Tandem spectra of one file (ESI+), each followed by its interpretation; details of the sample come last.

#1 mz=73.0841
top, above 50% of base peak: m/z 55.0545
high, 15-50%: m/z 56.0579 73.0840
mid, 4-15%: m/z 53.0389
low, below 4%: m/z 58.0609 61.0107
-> Ion formula C4H10N+; adduct and structure open. What was isolated is the M+1 isotope of that ion. Estimated probability 0.98. Elutes at 156 s.

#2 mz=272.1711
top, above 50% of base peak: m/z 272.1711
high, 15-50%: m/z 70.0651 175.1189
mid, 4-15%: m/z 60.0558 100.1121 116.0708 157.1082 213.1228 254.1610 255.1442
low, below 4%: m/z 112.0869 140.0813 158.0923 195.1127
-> Tentatively Prolylarginine, N=C(N)NCCCC(NC(=O)C1CCCN1)C(=O)O or a related isomer (C11H21N5O3, [M+H]+). Likely class: Carboxylic acids and derivatives. Estimated probability 0.68. Elutes at 155 s.
Possible structures for C11H21N5O3 [M+H]+ (probability): Prolylarginine, N=C(N)NCCCC(NC(=O)C1CCCN1)C(=O)O, p=50%; none of these, p=50%
Annotated peaks: 272.1711: C11H22N5O3+ (precursor); 255.1442: C11H19N4O3+; 254.1610: C11H20N5O2+; 213.1228: C10H17N2O3+; 195.1127: C10H15N2O2+; 175.1189: C6H15N4O2+; 158.0923: C6H12N3O2+; 157.1082: C6H13N4O+; 140.0813: C6H10N3O+; 116.0708: C5H10NO2+; 112.0869: C5H10N3+; 100.1121: C6H14N+; 70.0651: C4H8N+

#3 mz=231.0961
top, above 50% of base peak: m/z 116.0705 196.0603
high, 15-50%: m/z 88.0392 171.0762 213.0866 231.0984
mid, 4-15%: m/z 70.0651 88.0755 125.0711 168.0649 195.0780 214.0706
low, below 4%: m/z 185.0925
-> Tentatively Aspartyl-proline, NC(CC(=O)O)C(=O)N1CCCC1C(=O)O or a related isomer (C9H14N2O5, [M+H]+). Likely class: Carboxylic acids and derivatives. Estimated probability 0.53. Elutes at 164 s.
Possible structures for C9H14N2O5 [M+H]+ (probability): Aspartyl-proline, NC(CC(=O)O)C(=O)N1CCCC1C(=O)O, p=53%; none of these, p=47%
Annotated peaks: 231.0984: C9H15N2O5+ (precursor); 214.0706: C9H12NO5+; 213.0866: C9H13N2O4+; 196.0603: C9H10NO4+; 171.0762: C7H11N2O3+; 168.0649: C8H10NO3+; 125.0711: C6H9N2O+; 116.0705: C5H10NO2+; 88.0755: C4H10NO+; 88.0392: C3H6NO2+; 70.0651: C4H8N+

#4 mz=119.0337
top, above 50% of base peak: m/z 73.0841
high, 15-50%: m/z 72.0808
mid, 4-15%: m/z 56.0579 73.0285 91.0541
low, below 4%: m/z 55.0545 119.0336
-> Likely formula C4H6O4 ([M+H]+, ion C4H7O4+). Some main peaks are unassigned, so the spectrum may be mixed. Elutes at 157 s.

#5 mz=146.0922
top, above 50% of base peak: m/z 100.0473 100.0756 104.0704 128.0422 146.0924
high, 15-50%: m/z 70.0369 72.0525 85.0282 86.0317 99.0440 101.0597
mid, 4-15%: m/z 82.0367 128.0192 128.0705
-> Likely formula C5H11N3O2 ([M+H]+, ion C5H12N3O2+). Elutes at 163 s.

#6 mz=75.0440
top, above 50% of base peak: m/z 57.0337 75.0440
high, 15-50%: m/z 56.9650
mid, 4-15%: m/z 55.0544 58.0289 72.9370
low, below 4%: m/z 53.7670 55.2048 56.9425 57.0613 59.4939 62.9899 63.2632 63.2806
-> Likely formula C3H6O2 ([M+H]+, ion C3H7O2+). Estimated probability 0.99. Elutes at 166 s.
Possible structures for C3H6O2 [M+H]+ (probability): Hydroxyacetone, CC(=O)CO, p=30%; Reuterin, O=CCCO, p=14%; propionate, CCC(=O)O, p=10%; oxido(propylidene)oxidanium, CCC=[O+][O-], p=5%; oxetan-2-ol, OC1CCO1, p=4%; none of these, p=37%
Annotated peaks: 75.0440: C3H7O2+ (precursor); 57.0337: C3H5O+

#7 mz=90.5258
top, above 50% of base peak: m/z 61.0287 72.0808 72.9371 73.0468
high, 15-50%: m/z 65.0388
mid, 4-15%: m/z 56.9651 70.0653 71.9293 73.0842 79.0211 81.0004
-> No annotation. Elutes at 169 s.

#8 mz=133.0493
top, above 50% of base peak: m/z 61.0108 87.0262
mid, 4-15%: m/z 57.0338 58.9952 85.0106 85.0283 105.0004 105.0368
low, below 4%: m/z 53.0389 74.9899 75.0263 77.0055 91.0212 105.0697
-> Likely formula C5H8O4 ([M+H]+, ion C5H9O4+). Some main peaks are unassigned, so the spectrum may be mixed. Elutes at 164 s.

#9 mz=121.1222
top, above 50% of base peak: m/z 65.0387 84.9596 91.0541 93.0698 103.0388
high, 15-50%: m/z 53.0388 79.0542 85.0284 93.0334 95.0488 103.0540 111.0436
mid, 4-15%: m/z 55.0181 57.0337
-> Ion formula C6H17O2+; adduct and structure open. This ion alone may not settle the call. Elutes at 156 s.

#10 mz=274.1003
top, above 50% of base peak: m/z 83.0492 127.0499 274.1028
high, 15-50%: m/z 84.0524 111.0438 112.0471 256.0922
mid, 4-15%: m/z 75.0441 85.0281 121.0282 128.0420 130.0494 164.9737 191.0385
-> Precursor loses C6H10O5 to 112.0471. Fragments with one fitting formula: 130.0494 C5H8NO3+, 85.0281 C4H5O2+, 83.0492 C5H7O+, 75.0441 C3H7O2+. Elutes at 150 s.

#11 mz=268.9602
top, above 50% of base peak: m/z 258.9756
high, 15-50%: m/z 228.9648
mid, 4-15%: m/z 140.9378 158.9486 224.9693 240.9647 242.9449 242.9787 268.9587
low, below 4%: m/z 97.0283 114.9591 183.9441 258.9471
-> Likely inorganic or metal-containing ion. Estimated probability 0.80. Elutes at 165 s.

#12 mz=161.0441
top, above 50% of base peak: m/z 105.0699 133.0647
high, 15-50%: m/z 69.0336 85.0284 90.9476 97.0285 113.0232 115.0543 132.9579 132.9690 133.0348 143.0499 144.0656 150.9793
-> Tentative composition C6H9O5+. Elutes at 152 s.

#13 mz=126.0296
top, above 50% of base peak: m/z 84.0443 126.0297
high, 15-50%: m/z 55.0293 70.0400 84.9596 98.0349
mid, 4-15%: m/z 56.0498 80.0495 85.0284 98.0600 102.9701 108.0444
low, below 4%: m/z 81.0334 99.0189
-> Ion formula C4H4N3O2+; adduct and structure open. This scan alone may not settle the call. Elutes at 165 s.

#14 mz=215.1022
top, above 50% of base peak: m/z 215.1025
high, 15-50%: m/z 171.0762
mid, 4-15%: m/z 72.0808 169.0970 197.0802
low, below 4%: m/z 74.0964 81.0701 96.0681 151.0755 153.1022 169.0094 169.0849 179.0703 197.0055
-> Likely formula C9H14N2O4 ([M+H]+, ion C9H15N2O4+). Estimated probability 0.80. Elutes at 168 s.
Possible structures for C9H14N2O4 [M+H]+ (probability): CC(O)C(O)(Cc1cncn1C)C(=O)O (in silico), p=12%; none of these, p=88%
Annotated peaks: 215.1025: C9H15N2O4+ (precursor); 171.0762: C7H11N2O3+; 169.0970: C8H13N2O2+; 153.1022: C8H13N2O+; 81.0701: C6H9+; 74.0964: C4H12N+; 72.0808: C4H10N+

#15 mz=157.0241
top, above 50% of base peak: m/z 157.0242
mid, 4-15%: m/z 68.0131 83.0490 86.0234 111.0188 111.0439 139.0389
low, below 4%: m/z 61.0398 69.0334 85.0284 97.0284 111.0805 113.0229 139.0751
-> Likely formula C5H4N2O4 ([M+H]+, ion C5H5N2O4+). Elutes at 149 s.

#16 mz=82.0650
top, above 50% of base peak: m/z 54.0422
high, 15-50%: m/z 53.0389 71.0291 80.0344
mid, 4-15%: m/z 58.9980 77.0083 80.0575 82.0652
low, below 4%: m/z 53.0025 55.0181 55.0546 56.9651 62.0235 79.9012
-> Tentative composition C5H8N+. Elutes at 164 s.

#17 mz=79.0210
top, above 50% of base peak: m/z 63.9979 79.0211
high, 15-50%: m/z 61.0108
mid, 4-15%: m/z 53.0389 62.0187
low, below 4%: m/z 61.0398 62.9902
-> Likely Dimethyl sulfoxide, C[S+](C)[O-] (C2H6OS, [M+H]+). Estimated probability 0.78. Elutes at 157 s.
Possible structures for C2H6OS [M+H]+ (probability): Dimethyl sulfoxide, C[S+](C)[O-], p=78%; none of these, p=22%
Annotated peaks: 79.0211: C2H7OS+ (precursor); 62.9902: CH3OS+; 61.0108: C2H5S+

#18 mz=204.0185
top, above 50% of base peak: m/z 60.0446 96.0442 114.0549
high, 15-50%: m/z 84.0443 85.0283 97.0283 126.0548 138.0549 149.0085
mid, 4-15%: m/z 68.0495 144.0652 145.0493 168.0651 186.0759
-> Fragments with one fitting formula: 126.0548 C6H8NO2+, 97.0283 C5H5O2+, 96.0442 C5H6NO+, 85.0283 C4H5O2+, 84.0443 C4H6NO+, 68.0495 C4H6N+, 60.0446 C2H6NO+. Possible markers: 84.0443 (glutamate or glutamine fragment). Elutes at 173 s.

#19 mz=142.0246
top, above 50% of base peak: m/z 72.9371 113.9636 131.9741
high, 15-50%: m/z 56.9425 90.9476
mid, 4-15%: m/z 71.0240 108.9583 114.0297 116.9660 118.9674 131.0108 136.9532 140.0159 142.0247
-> Likely inorganic or metal-containing ion. Estimated probability 0.80. Elutes at 166 s.

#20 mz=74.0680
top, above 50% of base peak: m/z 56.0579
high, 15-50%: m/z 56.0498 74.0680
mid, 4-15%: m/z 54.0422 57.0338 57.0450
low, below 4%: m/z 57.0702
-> Ion formula C4H9O+; adduct and structure open. What was isolated is the M+1 isotope of that ion. Elutes at 166 s.

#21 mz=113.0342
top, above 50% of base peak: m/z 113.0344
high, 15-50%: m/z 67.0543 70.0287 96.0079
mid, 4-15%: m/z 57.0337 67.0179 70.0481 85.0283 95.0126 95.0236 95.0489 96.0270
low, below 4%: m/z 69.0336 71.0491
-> Likely Uracil, O=c1cc[nH]c(=O)[nH]1 (C4H4N2O2, [M+H]+). Elutes at 162 s.

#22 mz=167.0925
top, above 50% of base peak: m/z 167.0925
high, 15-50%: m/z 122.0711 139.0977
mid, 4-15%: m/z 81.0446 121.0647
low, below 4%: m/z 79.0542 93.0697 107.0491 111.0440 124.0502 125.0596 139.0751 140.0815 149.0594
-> Tentatively 4-amino-5-formamidomethyl-2-methylpyrimidine, Cc1ncc(CNC=O)c(N)n1 (C7H10N4O, [M+H]+). Estimated probability 0.61. Elutes at 160 s.
Possible structures for C7H10N4O [M+H]+ (probability): 4-amino-5-formamidomethyl-2-methylpyrimidine, Cc1ncc(CNC=O)c(N)n1, p=61%; none of these, p=39%
Annotated peaks: 167.0925: C7H11N4O+ (precursor); 140.0815: C6H10N3O+; 139.0977: C6H11N4+; 124.0502: C5H6N3O+; 122.0711: C6H8N3+; 81.0446: C4H5N2+

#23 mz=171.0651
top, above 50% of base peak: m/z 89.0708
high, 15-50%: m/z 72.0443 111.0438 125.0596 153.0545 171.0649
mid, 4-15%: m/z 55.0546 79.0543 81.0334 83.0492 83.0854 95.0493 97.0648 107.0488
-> Ion formula C8H11O4+; adduct and structure open. Elutes at 157 s.

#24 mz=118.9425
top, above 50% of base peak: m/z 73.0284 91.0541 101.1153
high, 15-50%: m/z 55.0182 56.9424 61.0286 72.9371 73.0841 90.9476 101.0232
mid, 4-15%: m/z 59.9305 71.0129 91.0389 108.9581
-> Likely inorganic or metal-containing ion. This scan alone may not settle the call. Estimated probability 0.77. Elutes at 148 s.

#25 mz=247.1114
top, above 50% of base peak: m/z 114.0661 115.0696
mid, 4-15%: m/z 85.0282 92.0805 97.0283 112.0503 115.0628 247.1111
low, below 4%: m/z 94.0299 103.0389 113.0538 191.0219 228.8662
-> Ion formula C9H16N3O5+; adduct and structure open. What was isolated is the M+1 isotope of that ion. Estimated probability 0.90. Elutes at 158 s.

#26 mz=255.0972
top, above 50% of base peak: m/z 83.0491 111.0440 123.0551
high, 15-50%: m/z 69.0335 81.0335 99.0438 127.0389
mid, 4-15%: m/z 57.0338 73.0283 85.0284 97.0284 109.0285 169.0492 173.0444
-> Tentatively Nicotinamide riboside, NC(=O)c1ccc[n+](C2OC(CO)C(O)C2O)c1 or a related isomer (C11H15N2O5, [M]+). Estimated probability 0.63. Elutes at 157 s.
Possible structures for C11H15N2O5 [M]+ (probability): Nicotinamide riboside, NC(=O)c1ccc[n+](C2OC(CO)C(O)C2O)c1, p=26%; none of these, p=74%
Annotated peaks: 173.0444: C7H9O5+; 169.0492: C8H9O4+; 127.0389: C6H7O3+; 123.0551: C6H7N2O+; 111.0440: C6H7O2+; 109.0285: C6H5O2+; 99.0438: C5H7O2+; 97.0284: C5H5O2+; 85.0284: C4H5O2+; 83.0491: C5H7O+; 81.0335: C5H5O+; 73.0283: C3H5O2+; 69.0335: C4H5O+; 57.0338: C3H5O+

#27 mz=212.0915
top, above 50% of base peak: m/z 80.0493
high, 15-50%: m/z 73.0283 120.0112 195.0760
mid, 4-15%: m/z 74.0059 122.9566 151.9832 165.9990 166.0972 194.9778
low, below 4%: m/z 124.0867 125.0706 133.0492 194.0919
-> Tentatively 2-(hydroxymethyl)-5-pyridin-1-ium-1-yloxolane-3,4-diol, OCC1OC([n+]2ccccc2)C(O)C1O (C10H14NO4, [M]+). Estimated probability 0.52. Elutes at 160 s.
Possible structures for C10H14NO4 [M]+ (probability): 2-(hydroxymethyl)-5-pyridin-1-ium-1-yloxolane-3,4-diol, OCC1OC([n+]2ccccc2)C(O)C1O, p=52%; 2-pyridin-1-ium-1-yloxane-3,4,5-triol, OC1COC([n+]2ccccc2)C(O)C1O, p=6%; none of these, p=42%
Annotated peaks: 80.0493: C5H6N+; 73.0283: C3H5O2+

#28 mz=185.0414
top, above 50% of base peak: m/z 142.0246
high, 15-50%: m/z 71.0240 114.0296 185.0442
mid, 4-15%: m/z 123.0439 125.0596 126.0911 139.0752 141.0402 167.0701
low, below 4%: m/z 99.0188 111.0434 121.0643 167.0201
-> Tentative composition C6H10NaO5+. This scan alone may not settle the call. Elutes at 165 s.

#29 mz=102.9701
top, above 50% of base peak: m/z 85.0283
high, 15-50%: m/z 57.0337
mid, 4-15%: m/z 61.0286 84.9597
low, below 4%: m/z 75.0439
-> Likely inorganic or metal-containing ion. This scan alone may not settle the call. Estimated probability 0.78. Elutes at 147 s.

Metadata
Organism: Homo sapiens
Sample metadata: material: breast milk; method: LC-MS/MS positive, data-dependent MS2 setting IE2
Dataset: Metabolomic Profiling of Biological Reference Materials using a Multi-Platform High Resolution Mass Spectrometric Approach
Tags: Metabolomics, Biofluid
MassIVE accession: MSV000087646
